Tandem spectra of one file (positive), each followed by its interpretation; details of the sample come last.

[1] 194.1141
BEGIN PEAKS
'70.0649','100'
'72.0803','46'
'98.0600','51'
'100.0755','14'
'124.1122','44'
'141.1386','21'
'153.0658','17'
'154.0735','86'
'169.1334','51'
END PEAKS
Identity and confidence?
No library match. Formula: undetermined. Low-mass fragments fit 124.1122 C8H14N+, 100.0755 C5H10NO+, 98.0600 C5H8NO+, 72.0803 C4H10N+, 70.0649 C4H8N+. Commonly read as 70.0649 (proline immonium), though other structures fit. RT 106 s.

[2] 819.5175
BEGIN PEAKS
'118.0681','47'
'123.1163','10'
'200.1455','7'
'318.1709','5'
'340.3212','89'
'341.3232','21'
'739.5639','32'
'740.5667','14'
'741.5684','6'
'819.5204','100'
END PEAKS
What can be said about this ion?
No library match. Formula: undetermined. Losses from the precursor: SO3 to 739.5639. Low-mass fragments fit 123.1163 C9H15+. RT 822 s.

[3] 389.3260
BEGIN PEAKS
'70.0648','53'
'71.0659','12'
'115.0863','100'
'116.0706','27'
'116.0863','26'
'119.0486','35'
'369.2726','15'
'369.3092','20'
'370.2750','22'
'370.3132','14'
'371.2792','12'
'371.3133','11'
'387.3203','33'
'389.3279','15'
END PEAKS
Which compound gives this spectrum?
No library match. Ranked ion formulas (unconfirmed): C23H41N4O+ (34% of fragment height). Low-mass fragments fit 116.0706 C5H10NO2+, 115.0863 C5H11N2O+, 70.0648 C4H8N+. Commonly read as 70.0648 (proline immonium), though other structures fit. RT 620 s.

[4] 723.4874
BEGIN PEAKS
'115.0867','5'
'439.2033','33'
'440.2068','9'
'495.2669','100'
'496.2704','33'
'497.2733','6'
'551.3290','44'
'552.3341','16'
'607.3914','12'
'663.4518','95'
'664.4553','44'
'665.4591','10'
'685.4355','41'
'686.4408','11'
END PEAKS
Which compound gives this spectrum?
Best ion formula, uncertain: C39H73NaO8P+. This ion alone may not settle the call. Much of the strong signal is not assigned to this ion. RT 1323 s.

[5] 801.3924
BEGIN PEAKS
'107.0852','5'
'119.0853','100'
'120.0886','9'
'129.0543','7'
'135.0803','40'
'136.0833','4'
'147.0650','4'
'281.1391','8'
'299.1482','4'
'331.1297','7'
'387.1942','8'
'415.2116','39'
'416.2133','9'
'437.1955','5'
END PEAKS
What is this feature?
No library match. Formula: undetermined. Low-mass fragments fit 135.0803 C9H11O+, 129.0543 C6H9O3+, 119.0853 C9H11+. RT 604 s.

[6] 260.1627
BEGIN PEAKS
'81.0698','22' C6H9+
'84.0803','13' C5H10N+
'95.0860','8' C7H11+
'102.0914','96' C5H12NO+
'103.0946','8'
'107.0854','18' C8H11+
'123.1167','36' C9H15+
'124.1120','100' C8H14N+
'125.1152','11'
'128.1071','7' C7H14NO+
'136.0523','28' C8H8O2+•
'138.0490','12'
'213.1541','15'
'260.1628','6' precursor
END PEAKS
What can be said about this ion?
Likely formula C16H21NO2 ([M+H]+, ion C16H22NO2+). Confidence 0.70. RT 542 s.

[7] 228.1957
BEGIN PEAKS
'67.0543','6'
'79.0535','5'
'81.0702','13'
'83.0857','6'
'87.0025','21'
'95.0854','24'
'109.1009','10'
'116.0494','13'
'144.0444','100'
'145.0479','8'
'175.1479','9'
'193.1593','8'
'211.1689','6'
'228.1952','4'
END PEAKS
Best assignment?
Best ion formula, uncertain: C13H26NO2+. This scan alone may not settle the call. Much of the strong signal is not assigned to this ion. RT 497 s.

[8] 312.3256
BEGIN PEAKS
'69.0698','1' C5H9+
'71.0850','1' C5H11+
'74.0600','3' C3H8NO+
'83.0852','2' C6H11+
'85.1016','1' C6H13+
'88.0758','14' C4H10NO+
'95.0856','2' C7H11+
'97.1003','1' C7H13+
'100.0756','1' C5H10NO+
'102.0914','9' C5H12NO+
'116.1071','3' C6H14NO+
'130.1226','1' C7H16NO+
'144.1400','1'
'312.3257','100' precursor
END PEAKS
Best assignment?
[M+H]+ of C20H41NO; a weak lead is Icosanamide, CCCCCCCCCCCCCCCCCCCC(N)=O or something close to it. Class: Fatty Acyls. Confidence 0.52. RT 1056 s.
Possible structures for C20H41NO [M+H]+ (probability): Icosanamide, CCCCCCCCCCCCCCCCCCCC(N)=O (0.35); something else (0.65)

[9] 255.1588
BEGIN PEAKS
'107.0857','14' C8H11+
'109.1013','37' C8H13+
'111.0807','18' C7H11O+
'121.1010','8' C9H13+
'123.1159','8' C9H15+
'125.0957','8' C8H13O+
'135.0812','9'
'137.0961','13' C9H13O+
'139.0756','11' C8H11O2+
'149.1327','17' C11H17+
'151.1482','14' C11H19+
'195.1382','100' C12H19O2+ loss of C2H4O2
'196.1414','14'
'255.1602','18' precursor
END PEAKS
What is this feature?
Likely formula C14H22O4 ([M+H]+, ion C14H23O4+). Confidence 0.89. RT 494 s.

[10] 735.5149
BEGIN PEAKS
'81.0694','64' C6H9+
'83.0850','54' C6H11+
'85.1007','42' C6H13+
'95.0850','100' C7H11+
'97.1009','46' C7H13+
'109.1006','55' C8H13+
'123.1161','35' C9H15+
'135.1164','31' C10H15+
'239.2366','39' C16H31O+
'251.2372','34' C17H31O+
'313.2737','38' C19H37O3+
'325.2739','42' C20H37O3+
'563.5029','86' C36H67O4+
'564.5066','41'
END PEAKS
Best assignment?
Best ion formula, uncertain: C39H76O10P+. Confidence 0.69. RT 1356 s.

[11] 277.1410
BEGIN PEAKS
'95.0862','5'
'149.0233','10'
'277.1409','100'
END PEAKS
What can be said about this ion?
Best ion formula, uncertain: C14H22NaO4+. This ion alone may not settle the call. RT 502 s.

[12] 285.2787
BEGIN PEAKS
'69.0696','6' C5H9+
'71.0853','10' C5H11+
'81.0701','6' C6H9+
'83.0854','13' C6H11+
'85.1015','11' C6H13+
'89.0597','17'
'95.0856','10' C7H11+
'97.0645','4' C6H9O+
'97.1006','5' C7H13+
'103.0754','14' C5H11O2+
'117.0906','4' C6H13O2+
'125.0957','4' C8H13O+
'135.1165','5' C10H15+
'285.2785','100' precursor
END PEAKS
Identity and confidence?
[M+H]+ of C18H36O2; a weak lead is stearic acid, CCCCCCCCCCCCCCCCCC(=O)O or something close to it. Class: Fatty Acyls. Confidence 0.55. RT 1026 s.
Possible structures for C18H36O2 [M+H]+ (probability): stearic acid, CCCCCCCCCCCCCCCCCC(=O)O (0.55); 7,15-dimethylhexadecanoic acid, CC(C)CCCCCCCC(C)CCCCCC(=O)O (0.03); 10,15-dimethylhexadecanoic acid, CC(C)CCCCC(C)CCCCCCCCC(=O)O (0.03); something else (0.39)

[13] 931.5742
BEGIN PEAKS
'155.0107','4' C3H8O5P+
'216.0627','7' C5H15NO6P+
'294.2780','6' C19H36NO+
'325.2731','100' C20H37O3+
'326.2769','20'
'327.2800','9'
'405.2394','3'
'448.2815','4'
'466.2916','91' C22H45NO7P+
'467.2947','27'
'468.2987','13'
'931.5757','23' precursor
END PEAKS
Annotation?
Best ion formula, uncertain: C44H89N2O14P2+. Class: Glycerophospholipids. Confidence 0.81. RT 683 s.

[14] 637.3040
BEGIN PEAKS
'83.0490','7' C5H7O+
'147.1167','23' C11H15+
'239.0468','12' C11H12O4P+
'295.1092','5' C15H20O4P+
'337.0238','86'
'338.0274','10'
'393.0866','71' C15H23O8P2+
'394.0901','12'
'469.1179','13' C21H27O8P2+
'525.1809','30' C25H35O8P2+
'526.1841','8'
'581.2434','36' C29H43O8P2+ loss of C4H8
'582.2464','11'
'637.3047','100' precursor
END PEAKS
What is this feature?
Best ion formula, uncertain: C33H51O8P2+. Confidence 0.58. RT 949 s.
Possible structures for C33H50O8P2 [M+H]+ (probability): CC(C)(C)c1ccc(OP2(=O)OCC3(CO2)COP(=O)(Oc2ccc(C(C)(C)C)cc2C(C)(C)C)OC3)c(C(C)(C)C)c1 (0.47); something else (0.53)

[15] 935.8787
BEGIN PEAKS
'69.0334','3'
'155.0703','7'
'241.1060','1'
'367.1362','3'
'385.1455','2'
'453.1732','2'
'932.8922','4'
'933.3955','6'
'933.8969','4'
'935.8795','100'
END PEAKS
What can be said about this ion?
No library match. Formula: undetermined. Low-mass fragments fit 155.0703 C8H11O3+, 69.0334 C4H5O+. RT 885 s.

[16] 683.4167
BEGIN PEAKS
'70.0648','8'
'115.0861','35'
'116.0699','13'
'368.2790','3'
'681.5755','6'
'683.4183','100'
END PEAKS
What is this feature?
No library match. Formula: undetermined. Low-mass fragments fit 116.0699 C5H10NO2+, 115.0861 C5H11N2O+, 70.0648 C4H8N+. Commonly read as 70.0648 (proline immonium), though other structures fit. RT 1281 s.

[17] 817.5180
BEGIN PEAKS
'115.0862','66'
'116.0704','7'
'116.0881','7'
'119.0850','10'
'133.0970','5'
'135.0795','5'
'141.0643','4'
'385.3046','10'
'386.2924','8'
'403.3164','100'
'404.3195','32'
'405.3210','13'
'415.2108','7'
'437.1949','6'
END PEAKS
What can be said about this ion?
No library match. Formula: undetermined. Low-mass fragments fit 119.0850 C9H11+, 116.0704 C5H10NO2+, 115.0862 C5H11N2O+. RT 605 s.

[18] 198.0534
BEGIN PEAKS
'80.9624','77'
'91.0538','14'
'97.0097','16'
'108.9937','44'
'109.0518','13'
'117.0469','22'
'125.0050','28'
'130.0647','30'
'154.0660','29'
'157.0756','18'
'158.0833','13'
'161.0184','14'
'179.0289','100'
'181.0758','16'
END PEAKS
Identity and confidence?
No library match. Formula: undetermined. Low-mass fragments fit 130.0647 C9H8N+, 91.0538 C7H7+. Commonly read as 130.0647 (indole methylene), though other structures fit. RT 253 s.

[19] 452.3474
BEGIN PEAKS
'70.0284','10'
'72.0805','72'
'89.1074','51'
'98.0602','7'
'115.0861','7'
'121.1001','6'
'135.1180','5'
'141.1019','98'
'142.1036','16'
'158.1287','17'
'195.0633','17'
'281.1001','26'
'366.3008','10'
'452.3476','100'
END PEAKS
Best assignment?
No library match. Ranked ion formulas (unconfirmed): C25H46N3O4+ (77% of fragment height). Low-mass fragments fit 141.1019 C7H13N2O+, 115.0861 C5H11N2O+, 98.0602 C5H8NO+, 89.1074 C4H13N2+, 72.0805 C4H10N+, 70.0284 C3H4NO+. RT 592 s.

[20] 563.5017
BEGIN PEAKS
'69.0691','22' C5H9+
'71.0846','19' C5H11+
'81.0692','68' C6H9+
'83.0849','52' C6H11+
'85.1008','31' C6H13+
'93.0693','23' C7H9+
'95.0850','100' C7H11+
'97.1005','38' C7H13+
'107.0850','18' C8H11+
'109.1006','46' C8H13+
'121.1007','24' C9H13+
'123.1166','17' C9H15+
'135.1165','24' C10H15+
'563.5023','26' precursor
END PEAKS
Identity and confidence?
Best ion formula, uncertain: C36H67O4+. The call may need more than this one scan. Confidence 0.53. RT 1152 s.

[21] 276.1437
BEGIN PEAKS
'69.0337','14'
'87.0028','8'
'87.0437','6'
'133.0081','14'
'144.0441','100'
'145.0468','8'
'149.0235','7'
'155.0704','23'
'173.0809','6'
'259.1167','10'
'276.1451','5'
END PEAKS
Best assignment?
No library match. Ranked ion formulas (unconfirmed): C13H26NOS2+ (44% of fragment height). Losses from the precursor: NH3 to 259.1167. Low-mass fragments fit 155.0704 C8H11O3+, 87.0437 C4H7O2+, 69.0337 C4H5O+. RT 391 s.

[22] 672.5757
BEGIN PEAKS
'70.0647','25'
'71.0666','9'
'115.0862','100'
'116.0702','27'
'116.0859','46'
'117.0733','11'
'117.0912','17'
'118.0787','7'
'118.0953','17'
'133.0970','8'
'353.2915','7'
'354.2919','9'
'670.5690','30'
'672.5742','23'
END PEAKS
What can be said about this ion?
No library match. Formula: undetermined. Low-mass fragments fit 133.0970 C5H13N2O2+, 116.0702 C5H10NO2+, 115.0862 C5H11N2O+, 70.0647 C4H8N+. Commonly read as 70.0647 (proline immonium), though other structures fit. RT 1309 s.

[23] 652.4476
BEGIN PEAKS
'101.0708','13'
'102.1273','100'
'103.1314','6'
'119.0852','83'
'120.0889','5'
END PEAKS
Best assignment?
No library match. Formula: undetermined. Low-mass fragments fit 119.0852 C9H11+, 102.1273 C6H16N+, 101.0708 C4H9N2O+. RT 1157 s.

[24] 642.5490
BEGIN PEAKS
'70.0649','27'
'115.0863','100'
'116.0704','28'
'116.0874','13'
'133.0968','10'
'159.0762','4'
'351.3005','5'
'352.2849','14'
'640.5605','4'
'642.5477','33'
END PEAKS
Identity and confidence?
Best ion formula, uncertain: C37H73N2O6+. What was isolated is the M+1 isotope of that ion. Confidence 0.51. RT 1349 s.

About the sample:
Sample origin: Burkholderia cenocepacia
Mass spectrometer: impact II
Method: positive mode, impact II
Extract: ethyl acetate
Medium: M9 minimal medium
Strain: J2315
Data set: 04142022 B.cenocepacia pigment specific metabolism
